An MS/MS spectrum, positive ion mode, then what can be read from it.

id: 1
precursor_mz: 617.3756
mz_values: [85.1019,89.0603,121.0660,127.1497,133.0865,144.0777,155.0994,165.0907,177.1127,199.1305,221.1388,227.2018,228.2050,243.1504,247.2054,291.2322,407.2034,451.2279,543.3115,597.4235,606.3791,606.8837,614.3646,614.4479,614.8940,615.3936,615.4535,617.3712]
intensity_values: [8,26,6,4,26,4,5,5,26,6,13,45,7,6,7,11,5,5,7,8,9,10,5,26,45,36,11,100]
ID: Small ions: 127.1497 C9H19+, 121.0660 C8H9O+, 89.0603 C4H9O2+, 85.1019 C6H13+. Possible markers: 89.0603 (polyethylene glycol unit). It comes off at 6.3 min.

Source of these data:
Source: Homo sapiens
Mass spectrometer: maXis
Study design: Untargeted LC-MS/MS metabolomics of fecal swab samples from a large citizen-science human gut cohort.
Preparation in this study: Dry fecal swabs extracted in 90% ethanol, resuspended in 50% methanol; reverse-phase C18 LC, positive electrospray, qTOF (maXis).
Clinical group: unhealthy (not otherwise specified)
Material: feces
Extract: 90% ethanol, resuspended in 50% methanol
Title: AmericanGut3K dataset
Tags: Fecal
